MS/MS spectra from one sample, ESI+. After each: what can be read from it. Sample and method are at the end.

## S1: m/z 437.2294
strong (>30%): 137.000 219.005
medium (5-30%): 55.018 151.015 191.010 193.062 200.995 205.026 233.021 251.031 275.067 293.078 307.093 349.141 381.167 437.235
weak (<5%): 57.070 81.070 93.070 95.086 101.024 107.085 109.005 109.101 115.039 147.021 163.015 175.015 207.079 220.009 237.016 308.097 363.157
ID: Best ion formula, uncertain: C25H34NaO5+. Another ion of the same compound would help confirm this. (p = 0.62). tR 261 s.

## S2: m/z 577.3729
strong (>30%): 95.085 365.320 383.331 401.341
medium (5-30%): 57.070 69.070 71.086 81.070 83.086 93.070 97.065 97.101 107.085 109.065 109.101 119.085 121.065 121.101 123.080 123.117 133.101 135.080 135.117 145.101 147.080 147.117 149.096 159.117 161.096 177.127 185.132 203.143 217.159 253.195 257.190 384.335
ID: Losses from the precursor: C6H8O6 to 401.341. Best ion formula, uncertain: C33H53O8+. (p = 0.69). tR 284 s.
Ranked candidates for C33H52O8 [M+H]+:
  1-Hydroxyvitamin D3 3-glucopyranoside, C=C1C(=CC=C2CCCC3(C)C2CCC3C(C)CCCC(C)C)CC(OC2OC(C(=O)O)C(O)C(O)C2O)CC1O 0.18
  something else 0.82

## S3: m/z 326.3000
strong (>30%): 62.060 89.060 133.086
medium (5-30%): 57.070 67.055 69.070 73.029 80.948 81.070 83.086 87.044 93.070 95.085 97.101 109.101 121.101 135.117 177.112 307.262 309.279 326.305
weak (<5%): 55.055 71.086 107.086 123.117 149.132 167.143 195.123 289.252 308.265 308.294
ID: Fragments with one fitting formula: 95.085 C7H11+, 89.060 C4H9O2+, 62.060 C2H8NO+. Possible markers: 89.060 (polyethylene glycol unit). tR 309 s.

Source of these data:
Source given for the study: environmental samples
Acquired on: Q Exactive
Preparation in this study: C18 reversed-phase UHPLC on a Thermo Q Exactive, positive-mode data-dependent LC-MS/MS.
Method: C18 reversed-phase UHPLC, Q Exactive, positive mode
Project: EMP 500 Metabolomics
